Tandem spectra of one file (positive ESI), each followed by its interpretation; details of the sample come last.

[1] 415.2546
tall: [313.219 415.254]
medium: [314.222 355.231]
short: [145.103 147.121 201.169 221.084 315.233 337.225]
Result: Mass differences fit C2H4O2 to 355.231. Retention 9.4 min.

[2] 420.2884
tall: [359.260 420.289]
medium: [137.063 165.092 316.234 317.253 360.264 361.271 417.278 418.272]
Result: Ranked ion formulas (unconfirmed): C20H42N3O4S+ 0.10. Retention 9.4 min.

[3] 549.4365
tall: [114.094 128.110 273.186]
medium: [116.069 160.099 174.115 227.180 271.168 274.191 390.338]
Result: By mass alone: 116.069 C5H10NO2+. Retention 9.6 min.

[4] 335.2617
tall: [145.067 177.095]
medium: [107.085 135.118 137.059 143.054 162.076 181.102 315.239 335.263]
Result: Ranked ion formulas (unconfirmed): C18H39O3S+ 0.56. Top candidate: [M+H]+ of C18H38O3S. Assuming C18H39O3S+: peaks explained: 177.095 C8H17O2S+, 145.067 C7H13OS+, 143.054 C7H11OS+, 135.118 C10H15+, 107.085 C8H11+. Retention 9.7 min.

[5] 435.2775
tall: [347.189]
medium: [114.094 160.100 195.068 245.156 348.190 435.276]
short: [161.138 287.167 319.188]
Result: Ranked ion formulas (unconfirmed): C23H39N4O2S+ 0.14. Retention 9.7 min.

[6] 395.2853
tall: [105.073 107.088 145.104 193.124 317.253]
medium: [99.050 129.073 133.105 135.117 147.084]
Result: Unknown. Retention 9.9 min.

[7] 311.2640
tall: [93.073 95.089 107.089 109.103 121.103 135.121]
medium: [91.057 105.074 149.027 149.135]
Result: No annotation. Retention 10.0 min.

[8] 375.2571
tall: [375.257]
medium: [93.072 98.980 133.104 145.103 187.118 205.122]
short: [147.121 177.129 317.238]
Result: Tentative composition C23H35O4+. A better scan would help confirm this. Retention 10.0 min.

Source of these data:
Source: Homo sapiens
Mass spectrometer: maXis
Study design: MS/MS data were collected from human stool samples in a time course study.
Material: stool
Method: maXis instrument, MS/MS
Title: Human Stool Study from Human Stool
Keywords: Human, Time Course, Stool
